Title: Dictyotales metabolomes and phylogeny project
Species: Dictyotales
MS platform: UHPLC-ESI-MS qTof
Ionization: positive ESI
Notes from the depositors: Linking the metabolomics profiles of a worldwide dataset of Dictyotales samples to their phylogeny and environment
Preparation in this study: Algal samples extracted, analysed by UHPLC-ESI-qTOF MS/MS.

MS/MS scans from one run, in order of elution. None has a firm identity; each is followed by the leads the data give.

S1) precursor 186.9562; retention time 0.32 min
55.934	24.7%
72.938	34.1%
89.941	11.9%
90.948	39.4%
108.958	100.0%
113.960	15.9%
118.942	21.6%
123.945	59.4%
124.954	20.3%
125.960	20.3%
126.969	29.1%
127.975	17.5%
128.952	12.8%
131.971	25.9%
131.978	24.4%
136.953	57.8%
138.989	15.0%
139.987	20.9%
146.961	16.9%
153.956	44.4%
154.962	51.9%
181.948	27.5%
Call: Likely inorganic or metal-containing ion. Estimated probability 0.80.

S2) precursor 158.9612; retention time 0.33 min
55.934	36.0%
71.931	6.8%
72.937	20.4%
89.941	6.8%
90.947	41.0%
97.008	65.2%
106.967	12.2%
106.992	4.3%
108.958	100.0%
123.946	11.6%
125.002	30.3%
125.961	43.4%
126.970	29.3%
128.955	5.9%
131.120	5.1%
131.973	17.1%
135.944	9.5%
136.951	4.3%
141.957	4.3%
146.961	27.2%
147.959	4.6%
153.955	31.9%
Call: Likely inorganic or metal-containing ion. Estimated probability 0.80.

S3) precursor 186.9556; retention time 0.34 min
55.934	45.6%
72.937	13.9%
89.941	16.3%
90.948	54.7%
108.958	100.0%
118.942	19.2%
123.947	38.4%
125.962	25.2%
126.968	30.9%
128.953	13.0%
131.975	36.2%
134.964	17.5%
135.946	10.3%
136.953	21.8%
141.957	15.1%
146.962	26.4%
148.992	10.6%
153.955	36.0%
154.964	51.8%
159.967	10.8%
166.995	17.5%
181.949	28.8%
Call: Likely inorganic or metal-containing ion. Estimated probability 0.80.

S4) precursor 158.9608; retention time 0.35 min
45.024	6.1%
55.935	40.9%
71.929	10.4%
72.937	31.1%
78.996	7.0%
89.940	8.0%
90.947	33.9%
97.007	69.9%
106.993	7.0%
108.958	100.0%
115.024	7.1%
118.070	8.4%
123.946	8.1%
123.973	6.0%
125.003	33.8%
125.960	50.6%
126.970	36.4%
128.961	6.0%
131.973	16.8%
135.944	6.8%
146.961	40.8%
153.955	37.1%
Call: Likely inorganic or metal-containing ion. Estimated probability 0.80.

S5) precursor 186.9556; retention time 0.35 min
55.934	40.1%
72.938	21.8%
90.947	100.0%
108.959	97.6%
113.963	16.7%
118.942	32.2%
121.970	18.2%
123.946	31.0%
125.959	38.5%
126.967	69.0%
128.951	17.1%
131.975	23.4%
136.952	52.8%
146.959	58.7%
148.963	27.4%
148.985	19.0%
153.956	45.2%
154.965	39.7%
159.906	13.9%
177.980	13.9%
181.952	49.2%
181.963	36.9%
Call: Likely inorganic or metal-containing ion. Estimated probability 0.80.

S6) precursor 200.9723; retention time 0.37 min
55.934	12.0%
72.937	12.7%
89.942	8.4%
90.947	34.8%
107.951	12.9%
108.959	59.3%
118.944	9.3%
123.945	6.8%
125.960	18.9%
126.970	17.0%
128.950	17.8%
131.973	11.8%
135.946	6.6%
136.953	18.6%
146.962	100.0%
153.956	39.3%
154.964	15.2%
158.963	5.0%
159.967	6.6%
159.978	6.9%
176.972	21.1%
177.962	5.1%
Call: Likely inorganic or metal-containing ion. Estimated probability 0.80.

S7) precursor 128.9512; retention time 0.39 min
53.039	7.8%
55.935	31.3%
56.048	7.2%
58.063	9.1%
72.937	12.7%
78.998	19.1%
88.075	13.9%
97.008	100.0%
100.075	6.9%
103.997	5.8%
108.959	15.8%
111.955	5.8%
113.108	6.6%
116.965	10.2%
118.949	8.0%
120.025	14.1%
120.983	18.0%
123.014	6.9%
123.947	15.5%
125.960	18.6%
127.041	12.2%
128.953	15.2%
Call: Unassigned.

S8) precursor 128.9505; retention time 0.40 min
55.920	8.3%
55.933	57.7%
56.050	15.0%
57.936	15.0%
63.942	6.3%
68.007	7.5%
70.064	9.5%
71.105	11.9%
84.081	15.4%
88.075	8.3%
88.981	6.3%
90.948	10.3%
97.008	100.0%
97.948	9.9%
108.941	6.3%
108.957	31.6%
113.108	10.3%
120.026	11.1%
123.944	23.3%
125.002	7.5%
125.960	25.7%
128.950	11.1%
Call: Unassigned.

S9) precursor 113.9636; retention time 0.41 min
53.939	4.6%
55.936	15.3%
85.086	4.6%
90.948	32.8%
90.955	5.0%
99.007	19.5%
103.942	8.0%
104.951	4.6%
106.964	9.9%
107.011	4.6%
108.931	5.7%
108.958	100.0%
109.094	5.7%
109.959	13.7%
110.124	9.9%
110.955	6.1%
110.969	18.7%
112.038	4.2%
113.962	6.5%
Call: Likely inorganic or metal-containing ion. Estimated probability 0.80.

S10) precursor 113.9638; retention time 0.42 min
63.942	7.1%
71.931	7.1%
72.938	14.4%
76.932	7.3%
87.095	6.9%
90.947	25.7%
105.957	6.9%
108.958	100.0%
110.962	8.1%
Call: Likely inorganic or metal-containing ion. Estimated probability 0.80.

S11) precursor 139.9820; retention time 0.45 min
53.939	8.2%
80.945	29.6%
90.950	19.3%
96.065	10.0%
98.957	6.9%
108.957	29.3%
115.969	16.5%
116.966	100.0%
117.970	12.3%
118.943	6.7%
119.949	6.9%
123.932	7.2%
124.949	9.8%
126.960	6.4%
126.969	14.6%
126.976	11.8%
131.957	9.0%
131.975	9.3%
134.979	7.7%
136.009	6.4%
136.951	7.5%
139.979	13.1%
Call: Likely inorganic or metal-containing ion. Estimated probability 0.65.

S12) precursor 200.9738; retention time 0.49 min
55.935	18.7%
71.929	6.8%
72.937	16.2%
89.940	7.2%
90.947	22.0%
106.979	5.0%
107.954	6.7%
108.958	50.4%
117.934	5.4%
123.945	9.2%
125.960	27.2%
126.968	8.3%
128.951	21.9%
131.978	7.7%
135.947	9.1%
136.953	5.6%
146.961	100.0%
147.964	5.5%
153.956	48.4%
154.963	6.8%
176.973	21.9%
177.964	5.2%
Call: Likely inorganic or metal-containing ion. Estimated probability 0.80.

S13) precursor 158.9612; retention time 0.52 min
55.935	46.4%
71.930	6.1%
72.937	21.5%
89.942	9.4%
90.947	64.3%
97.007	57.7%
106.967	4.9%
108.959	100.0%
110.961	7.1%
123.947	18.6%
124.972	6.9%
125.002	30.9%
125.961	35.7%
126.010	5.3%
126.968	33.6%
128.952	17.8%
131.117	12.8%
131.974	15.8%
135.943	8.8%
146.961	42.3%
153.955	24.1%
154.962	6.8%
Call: Likely inorganic or metal-containing ion. Estimated probability 0.80.

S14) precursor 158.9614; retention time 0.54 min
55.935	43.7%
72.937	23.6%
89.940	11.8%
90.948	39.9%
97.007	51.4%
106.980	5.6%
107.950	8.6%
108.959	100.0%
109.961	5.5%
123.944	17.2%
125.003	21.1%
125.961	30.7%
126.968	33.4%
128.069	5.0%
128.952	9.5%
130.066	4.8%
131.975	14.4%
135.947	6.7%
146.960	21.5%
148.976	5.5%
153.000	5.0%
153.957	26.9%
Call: Likely inorganic or metal-containing ion. Estimated probability 0.80.

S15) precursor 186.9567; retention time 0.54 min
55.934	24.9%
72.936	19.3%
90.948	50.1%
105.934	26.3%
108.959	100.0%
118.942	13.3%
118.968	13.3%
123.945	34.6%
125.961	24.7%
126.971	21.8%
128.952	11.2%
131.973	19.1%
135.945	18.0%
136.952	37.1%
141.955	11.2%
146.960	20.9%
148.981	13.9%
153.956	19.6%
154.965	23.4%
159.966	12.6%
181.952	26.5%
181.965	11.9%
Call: Likely inorganic or metal-containing ion. Estimated probability 0.80.

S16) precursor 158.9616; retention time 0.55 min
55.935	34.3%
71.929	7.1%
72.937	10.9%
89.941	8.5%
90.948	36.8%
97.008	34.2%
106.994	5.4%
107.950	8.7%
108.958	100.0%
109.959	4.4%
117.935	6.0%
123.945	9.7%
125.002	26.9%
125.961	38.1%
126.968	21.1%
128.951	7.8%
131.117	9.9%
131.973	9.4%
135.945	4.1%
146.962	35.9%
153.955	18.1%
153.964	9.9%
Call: Likely inorganic or metal-containing ion. Estimated probability 0.80.

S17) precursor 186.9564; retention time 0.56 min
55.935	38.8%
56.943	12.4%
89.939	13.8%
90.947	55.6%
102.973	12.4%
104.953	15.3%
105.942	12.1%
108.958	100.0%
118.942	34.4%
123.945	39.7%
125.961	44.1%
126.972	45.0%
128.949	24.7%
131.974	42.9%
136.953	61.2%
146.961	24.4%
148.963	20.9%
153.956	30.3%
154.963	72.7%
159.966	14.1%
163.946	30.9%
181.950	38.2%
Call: Likely inorganic or metal-containing ion. Estimated probability 0.80.

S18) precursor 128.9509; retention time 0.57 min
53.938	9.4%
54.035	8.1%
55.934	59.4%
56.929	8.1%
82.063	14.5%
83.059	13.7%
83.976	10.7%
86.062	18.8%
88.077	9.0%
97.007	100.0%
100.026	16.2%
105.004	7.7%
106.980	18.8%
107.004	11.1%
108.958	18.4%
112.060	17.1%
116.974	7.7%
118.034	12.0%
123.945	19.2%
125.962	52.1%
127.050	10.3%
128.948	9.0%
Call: Best ion formula, uncertain: C2H3Cl2O2+. A better scan would help confirm this. Much of the strong signal is not assigned to this ion.

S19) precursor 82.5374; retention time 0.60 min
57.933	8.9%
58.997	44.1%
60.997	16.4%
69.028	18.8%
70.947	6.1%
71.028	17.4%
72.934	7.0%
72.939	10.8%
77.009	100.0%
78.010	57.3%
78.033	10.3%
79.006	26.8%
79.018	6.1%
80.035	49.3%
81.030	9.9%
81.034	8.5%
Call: Not annotated.

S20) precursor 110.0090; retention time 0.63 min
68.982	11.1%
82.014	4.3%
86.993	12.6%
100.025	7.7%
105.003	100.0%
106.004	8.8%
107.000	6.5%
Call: Likely magnesium adduct ion: MgC3H4NO2+. Estimated probability 0.96.

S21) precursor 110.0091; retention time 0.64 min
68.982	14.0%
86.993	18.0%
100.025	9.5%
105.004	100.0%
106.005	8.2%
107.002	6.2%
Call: Likely magnesium adduct ion: MgC3H4NO2+. Estimated probability 0.96.

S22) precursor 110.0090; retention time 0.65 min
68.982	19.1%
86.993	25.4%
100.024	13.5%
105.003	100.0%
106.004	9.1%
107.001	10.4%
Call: Likely magnesium adduct ion: MgC3H4NO2+. Estimated probability 0.96.
